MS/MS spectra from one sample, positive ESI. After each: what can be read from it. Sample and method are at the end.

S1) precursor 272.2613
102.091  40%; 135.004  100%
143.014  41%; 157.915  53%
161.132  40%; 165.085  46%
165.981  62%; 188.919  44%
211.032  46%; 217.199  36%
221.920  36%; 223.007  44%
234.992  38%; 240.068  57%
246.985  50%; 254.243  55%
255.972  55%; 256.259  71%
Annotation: Best ion formula, uncertain: C16H34NO2+. This scan alone may not settle the call. Some main peaks are unassigned, so the spectrum may be mixed. RT = 391 s

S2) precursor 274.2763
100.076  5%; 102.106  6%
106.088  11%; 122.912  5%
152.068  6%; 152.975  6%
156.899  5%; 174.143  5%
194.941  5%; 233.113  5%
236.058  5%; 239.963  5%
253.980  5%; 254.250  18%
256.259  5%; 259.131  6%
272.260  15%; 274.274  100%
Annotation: Best ion formula, uncertain: C16H36NO2+. RT = 443 s

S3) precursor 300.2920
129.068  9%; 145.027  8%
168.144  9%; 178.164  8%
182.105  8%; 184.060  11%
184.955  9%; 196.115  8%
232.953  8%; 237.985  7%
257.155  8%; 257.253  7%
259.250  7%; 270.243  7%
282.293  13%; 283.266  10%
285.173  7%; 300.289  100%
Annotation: Best ion formula, uncertain: C18H38NO2+. RT = 447 s

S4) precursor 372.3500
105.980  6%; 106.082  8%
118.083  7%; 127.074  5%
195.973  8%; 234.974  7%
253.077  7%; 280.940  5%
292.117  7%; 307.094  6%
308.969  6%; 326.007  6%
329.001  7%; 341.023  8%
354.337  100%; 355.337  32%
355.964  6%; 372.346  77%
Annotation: Best ion formula, uncertain: C22H46NO3+. Estimated probability 0.54. RT = 450 s.
Peaks:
- m/z 127.074 C7H11O2+
- m/z 354.337 C22H44NO2+
- m/z 372.346 C22H46NO3+ precursor

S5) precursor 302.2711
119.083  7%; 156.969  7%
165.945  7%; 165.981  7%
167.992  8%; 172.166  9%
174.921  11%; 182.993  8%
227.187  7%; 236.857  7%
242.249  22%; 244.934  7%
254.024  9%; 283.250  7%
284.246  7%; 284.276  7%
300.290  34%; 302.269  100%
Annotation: Mass differences fit C2H4O2 to 242.249. Formula: undetermined. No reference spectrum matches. RT = 457 s

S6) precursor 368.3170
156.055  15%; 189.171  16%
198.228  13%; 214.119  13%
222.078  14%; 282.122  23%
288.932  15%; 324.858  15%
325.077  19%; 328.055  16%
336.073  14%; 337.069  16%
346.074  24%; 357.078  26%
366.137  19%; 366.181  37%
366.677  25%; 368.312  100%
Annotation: Best ion formula, uncertain: C20H43NNaO3+. Another ion of the same compound would help confirm this. Some main peaks are unassigned, so the spectrum may be mixed. RT = 488 s

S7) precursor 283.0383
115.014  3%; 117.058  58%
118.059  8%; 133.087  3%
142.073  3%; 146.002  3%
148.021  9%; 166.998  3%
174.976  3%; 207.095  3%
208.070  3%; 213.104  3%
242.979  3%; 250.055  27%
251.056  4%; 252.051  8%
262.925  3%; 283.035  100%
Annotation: Tentative formulas, best first: C11H11N2O5S+ (51% of fragment height). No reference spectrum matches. RT = 513 s

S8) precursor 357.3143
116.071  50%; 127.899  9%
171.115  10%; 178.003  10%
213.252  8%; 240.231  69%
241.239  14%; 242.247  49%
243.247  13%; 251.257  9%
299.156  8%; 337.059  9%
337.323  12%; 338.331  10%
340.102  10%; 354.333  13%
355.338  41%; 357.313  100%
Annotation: Low-mass fragments fit 116.071 C5H10NO2+. Tentative formulas, best first: C20H41N2O3+ (41% of fragment height). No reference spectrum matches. RT = 534 s

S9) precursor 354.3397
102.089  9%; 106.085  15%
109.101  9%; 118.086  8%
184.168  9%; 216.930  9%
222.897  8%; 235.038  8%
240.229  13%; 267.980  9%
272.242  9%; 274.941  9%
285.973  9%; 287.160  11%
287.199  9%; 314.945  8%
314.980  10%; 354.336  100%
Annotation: Best ion formula, uncertain: C22H44NO2+. This scan alone may not settle the call. RT = 537 s

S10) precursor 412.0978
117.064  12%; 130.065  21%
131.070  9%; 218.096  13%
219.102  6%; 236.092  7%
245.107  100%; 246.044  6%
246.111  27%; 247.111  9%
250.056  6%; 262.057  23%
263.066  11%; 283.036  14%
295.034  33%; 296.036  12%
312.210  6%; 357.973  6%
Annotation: Low-mass fragments fit 117.064 C4H9N2O2+. Tentative formulas, best first: C21H19NO6P+ (85% of fragment height); C20H18N3O5S+ (90% of fragment height). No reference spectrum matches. RT = 604 s

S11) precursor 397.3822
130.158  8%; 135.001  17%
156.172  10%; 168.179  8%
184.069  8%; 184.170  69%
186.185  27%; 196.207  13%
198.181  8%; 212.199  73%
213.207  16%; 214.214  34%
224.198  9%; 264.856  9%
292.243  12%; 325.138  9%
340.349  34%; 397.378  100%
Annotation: Low-mass fragments fit 130.158 C8H20N+. Tentative formulas, best first: C24H49N2O2+ (47% of fragment height). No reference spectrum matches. RT = 809 s

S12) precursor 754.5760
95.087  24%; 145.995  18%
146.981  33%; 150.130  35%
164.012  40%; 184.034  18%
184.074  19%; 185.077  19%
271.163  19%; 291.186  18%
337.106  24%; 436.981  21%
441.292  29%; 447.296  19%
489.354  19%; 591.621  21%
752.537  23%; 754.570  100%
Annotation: Best ion formula, uncertain: C41H82NNaO7P+. RT = 817 s

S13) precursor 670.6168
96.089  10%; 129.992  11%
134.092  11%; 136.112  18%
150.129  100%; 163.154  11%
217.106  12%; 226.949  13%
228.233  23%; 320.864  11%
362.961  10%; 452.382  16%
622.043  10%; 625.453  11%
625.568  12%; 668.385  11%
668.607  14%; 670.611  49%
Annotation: Low-mass fragments fit 163.154 C6H19N4O+, 150.129 C10H16N+. Formula: undetermined. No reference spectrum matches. RT = 869 s

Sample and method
Species: Streptococcus mutans
Mass spectrometer: maXis
Preparation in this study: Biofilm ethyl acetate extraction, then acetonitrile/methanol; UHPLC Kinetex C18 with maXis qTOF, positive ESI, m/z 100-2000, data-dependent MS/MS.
Material: biofilm extract
Title: LCMS data from oral isolates during in vitro metabolism of sugar and lactate
Tags: oral bacteria
